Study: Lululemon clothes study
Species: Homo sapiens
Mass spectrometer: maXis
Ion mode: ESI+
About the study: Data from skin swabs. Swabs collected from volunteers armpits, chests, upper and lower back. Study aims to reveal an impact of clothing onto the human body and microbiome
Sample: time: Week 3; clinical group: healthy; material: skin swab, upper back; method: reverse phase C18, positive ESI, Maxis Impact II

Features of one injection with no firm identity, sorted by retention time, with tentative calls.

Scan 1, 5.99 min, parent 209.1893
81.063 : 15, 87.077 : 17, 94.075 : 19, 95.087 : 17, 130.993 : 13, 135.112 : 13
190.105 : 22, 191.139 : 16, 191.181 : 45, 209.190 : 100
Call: Ion formula probably C14H25O+. May be an in-source fragment.

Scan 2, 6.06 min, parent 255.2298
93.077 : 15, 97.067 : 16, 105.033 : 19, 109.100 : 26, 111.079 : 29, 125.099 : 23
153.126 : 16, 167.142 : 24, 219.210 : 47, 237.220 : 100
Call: Ion formula probably C16H31O2+.
Peak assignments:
  237.220: C16H29O+ (loss of H2O)
  219.210: C16H27+ (loss of 2 H2O)
  167.142: C11H19O+ (loss of C5H12O)
  153.126: C10H17O+
  111.079: C7H11O+
  109.100: C8H13+
  97.067: C6H9O+

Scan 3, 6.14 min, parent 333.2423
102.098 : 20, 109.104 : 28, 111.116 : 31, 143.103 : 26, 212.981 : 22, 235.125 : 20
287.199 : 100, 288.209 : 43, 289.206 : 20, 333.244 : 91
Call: Neutral losses: C2H6O to 287.199. Small ions: 111.116 C8H15+. Ranked ion formulas (unconfirmed): C21H33O3+, score 0.36. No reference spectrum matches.

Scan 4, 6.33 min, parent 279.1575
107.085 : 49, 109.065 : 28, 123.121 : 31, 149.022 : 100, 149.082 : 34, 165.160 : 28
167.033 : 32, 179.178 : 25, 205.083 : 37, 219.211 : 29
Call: Composition C16H23O4+; not identified further. This scan alone may not settle the call.

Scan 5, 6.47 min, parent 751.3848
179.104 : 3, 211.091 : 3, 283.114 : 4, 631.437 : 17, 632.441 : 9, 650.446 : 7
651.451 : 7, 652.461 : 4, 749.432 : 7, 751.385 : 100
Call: No confident formula. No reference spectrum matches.

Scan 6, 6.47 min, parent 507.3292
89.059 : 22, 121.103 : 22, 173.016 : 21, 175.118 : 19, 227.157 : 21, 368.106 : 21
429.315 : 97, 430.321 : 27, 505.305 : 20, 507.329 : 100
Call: Small ions: 121.103 C9H13+, 89.059 C4H9O2+. No confident formula. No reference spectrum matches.

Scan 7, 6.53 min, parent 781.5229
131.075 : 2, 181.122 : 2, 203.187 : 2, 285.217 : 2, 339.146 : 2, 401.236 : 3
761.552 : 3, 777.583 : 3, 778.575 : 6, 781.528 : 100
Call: Ion formula probably C38H78NaO14+. Another ion of the same compound would help confirm this.

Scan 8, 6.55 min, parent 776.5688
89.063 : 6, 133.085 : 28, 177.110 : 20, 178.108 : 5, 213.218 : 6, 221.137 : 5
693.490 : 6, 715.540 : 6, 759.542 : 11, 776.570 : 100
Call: Likely CCCCCCCCCCCCOCCOCCOCCOCCOCCOCCOCCOCCOCCOCCOCCOCCOCCO or a close isomer (C38H78O14, [M+NH4]+).
Structure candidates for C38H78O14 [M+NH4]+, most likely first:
  0.71 CCCCCCCCCCCCOCCOCCOCCOCCOCCOCCOCCOCCOCCOCCOCCOCCOCCO
  0.29 not listed
Peak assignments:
  776.570: precursor
  759.542: C38H79O14+ (loss of NH3)
  221.137: C10H21O5+
  178.108: C7H16NO4+
  133.085: C6H13O3+
